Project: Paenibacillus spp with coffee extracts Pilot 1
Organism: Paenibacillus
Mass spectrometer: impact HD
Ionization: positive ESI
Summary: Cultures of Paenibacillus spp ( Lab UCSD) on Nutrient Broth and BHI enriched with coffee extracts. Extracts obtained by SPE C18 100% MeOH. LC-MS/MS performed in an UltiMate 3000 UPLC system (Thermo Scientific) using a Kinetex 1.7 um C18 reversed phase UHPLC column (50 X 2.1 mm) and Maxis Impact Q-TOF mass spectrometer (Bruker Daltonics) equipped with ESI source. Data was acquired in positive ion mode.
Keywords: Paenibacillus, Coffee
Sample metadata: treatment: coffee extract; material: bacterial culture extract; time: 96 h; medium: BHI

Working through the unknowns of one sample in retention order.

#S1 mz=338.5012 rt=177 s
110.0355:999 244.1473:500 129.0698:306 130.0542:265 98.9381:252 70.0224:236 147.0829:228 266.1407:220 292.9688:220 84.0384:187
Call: Low-mass fragments fit 129.0698 C10H9+. Formula: undetermined. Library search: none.

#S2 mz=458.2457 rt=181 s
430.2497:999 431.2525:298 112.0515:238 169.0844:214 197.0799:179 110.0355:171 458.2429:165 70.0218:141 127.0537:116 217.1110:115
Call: Losses from the precursor: CO to 430.2497. Low-mass fragments fit 127.0537 C10H7+. Formula: undetermined. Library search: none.

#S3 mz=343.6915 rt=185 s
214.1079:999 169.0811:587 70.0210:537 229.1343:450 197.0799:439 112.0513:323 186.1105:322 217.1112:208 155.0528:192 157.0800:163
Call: Formula: undetermined. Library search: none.

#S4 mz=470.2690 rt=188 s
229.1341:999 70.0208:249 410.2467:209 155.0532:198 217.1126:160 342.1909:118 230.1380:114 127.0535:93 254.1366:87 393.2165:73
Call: Losses from the precursor: C2H4O2 to 410.2467. Low-mass fragments fit 127.0535 C10H7+. Formula: undetermined. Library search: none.

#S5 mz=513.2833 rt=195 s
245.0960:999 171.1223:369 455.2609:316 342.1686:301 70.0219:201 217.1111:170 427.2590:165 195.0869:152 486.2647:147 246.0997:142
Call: Formula: undetermined. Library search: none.

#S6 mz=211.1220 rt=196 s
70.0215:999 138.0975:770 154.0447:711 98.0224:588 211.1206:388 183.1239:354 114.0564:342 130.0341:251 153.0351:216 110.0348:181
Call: Formula: undetermined. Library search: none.

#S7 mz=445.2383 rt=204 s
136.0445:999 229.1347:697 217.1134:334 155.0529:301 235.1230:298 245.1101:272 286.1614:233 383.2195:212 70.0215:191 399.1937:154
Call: Probably not a sample metabolite as such: magnesium adduct ion, MgC17H38N2O8Na+. Estimated probability 0.53.

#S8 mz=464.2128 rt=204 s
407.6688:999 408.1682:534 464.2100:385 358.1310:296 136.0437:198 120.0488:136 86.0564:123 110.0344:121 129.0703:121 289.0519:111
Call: Low-mass fragments fit 129.0703 C10H9+, 110.0344 C4H4N3O+. Formula: undetermined. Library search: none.
